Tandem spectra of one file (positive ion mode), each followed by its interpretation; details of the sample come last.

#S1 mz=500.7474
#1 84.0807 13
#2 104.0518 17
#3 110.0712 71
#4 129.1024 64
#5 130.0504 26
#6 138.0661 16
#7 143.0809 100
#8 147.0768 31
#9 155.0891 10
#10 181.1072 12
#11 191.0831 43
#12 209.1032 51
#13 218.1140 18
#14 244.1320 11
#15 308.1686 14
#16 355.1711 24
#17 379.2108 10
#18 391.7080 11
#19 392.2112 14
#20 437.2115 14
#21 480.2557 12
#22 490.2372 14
Fragments with one fitting formula: 143.0809 C6H11N2O2+, 130.0504 C5H8NO3+, 129.1024 C6H13N2O+. Observed at 3.0 min.

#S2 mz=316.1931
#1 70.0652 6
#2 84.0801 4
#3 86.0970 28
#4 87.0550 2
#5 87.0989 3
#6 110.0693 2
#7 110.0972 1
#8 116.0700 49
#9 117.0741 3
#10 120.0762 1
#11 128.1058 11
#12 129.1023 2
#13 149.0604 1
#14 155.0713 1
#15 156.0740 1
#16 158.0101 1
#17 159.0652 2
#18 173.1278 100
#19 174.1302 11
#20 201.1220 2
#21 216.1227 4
Fragments with one fitting formula: 116.0700 C5H10NO2+, 86.0970 C5H12N+, 70.0652 C4H8N+. Commonly read as 86.0970 (leucine or isoleucine immonium), though other structures fit. Observed at 3.0 min.

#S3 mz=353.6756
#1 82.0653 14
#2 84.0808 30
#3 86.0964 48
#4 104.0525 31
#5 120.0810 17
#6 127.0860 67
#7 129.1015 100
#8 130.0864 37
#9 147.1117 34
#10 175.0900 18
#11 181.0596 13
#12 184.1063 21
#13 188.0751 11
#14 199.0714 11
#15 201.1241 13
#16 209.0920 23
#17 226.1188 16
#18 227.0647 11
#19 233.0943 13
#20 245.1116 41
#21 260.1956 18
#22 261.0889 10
Fragments with one fitting formula: 147.1117 C6H15N2O2+, 130.0864 C6H12NO2+, 86.0964 C5H12N+. Commonly read as 86.0964 (leucine or isoleucine immonium), though other structures fit. Observed at 3.1 min.

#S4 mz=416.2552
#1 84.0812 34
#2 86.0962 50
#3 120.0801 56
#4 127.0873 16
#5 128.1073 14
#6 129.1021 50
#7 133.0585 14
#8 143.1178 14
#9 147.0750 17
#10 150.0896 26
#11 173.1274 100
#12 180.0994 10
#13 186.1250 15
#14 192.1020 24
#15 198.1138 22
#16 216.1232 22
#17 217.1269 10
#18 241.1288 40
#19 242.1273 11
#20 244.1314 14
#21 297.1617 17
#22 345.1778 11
Fragments with one fitting formula: 147.0750 C5H11N2O3+, 86.0962 C5H12N+, 84.0812 C5H10N+. Commonly read as 86.0962 (leucine or isoleucine immonium), 84.0812 (lysine or pipecolate immonium), though other structures fit. Observed at 3.1 min.

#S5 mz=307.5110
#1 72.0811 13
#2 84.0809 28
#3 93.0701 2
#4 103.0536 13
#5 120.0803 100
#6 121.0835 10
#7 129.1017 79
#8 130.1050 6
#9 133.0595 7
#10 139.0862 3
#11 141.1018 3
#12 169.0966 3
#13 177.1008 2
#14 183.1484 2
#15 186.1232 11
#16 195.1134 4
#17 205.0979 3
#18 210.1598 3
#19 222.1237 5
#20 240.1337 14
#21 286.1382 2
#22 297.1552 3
Fragments with one fitting formula: 103.0536 C8H7+, 84.0809 C5H10N+, 72.0811 C4H10N+. Commonly read as 84.0809 (lysine or pipecolate immonium), though other structures fit. Observed at 3.1 min.

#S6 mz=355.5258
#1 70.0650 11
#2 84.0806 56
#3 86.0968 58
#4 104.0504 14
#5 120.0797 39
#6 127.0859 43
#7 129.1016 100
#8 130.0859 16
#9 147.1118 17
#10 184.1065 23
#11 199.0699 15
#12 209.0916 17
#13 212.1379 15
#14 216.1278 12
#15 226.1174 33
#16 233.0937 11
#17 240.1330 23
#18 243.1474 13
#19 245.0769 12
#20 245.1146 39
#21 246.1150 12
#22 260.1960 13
Fragments with one fitting formula: 147.1118 C6H15N2O2+, 86.0968 C5H12N+, 84.0806 C5H10N+. Commonly read as 86.0968 (leucine or isoleucine immonium), 84.0806 (lysine or pipecolate immonium), though other structures fit. Observed at 3.1 min.

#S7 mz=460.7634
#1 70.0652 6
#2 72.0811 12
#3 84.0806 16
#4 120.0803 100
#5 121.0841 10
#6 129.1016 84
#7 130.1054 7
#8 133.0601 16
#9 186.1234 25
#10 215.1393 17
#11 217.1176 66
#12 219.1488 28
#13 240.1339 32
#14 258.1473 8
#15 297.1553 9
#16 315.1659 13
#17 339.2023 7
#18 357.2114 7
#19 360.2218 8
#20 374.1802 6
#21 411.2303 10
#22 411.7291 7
Fragments with one fitting formula: 84.0806 C5H10N+, 72.0811 C4H10N+, 70.0652 C4H8N+. Commonly read as 84.0806 (lysine or pipecolate immonium), though other structures fit. Observed at 3.1 min.

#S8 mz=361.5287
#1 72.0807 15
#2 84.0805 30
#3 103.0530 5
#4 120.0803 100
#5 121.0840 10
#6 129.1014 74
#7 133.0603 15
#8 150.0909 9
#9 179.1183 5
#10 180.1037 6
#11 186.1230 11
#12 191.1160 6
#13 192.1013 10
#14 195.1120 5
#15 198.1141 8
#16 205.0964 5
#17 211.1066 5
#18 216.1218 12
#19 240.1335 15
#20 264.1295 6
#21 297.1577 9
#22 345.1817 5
Fragments with one fitting formula: 84.0805 C5H10N+, 72.0807 C4H10N+. Commonly read as 84.0805 (lysine or pipecolate immonium), though other structures fit. Observed at 3.1 min.

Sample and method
Source given for the study: food metagenome
Acquired on: maXis
Preparation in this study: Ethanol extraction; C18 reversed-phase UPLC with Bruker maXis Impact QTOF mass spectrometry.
Material: food
Method: C18 RP-UPLC, Bruker maXis Impact QTOF
Extract: ethanol
Dataset: ONR - Human Diet - QTOF
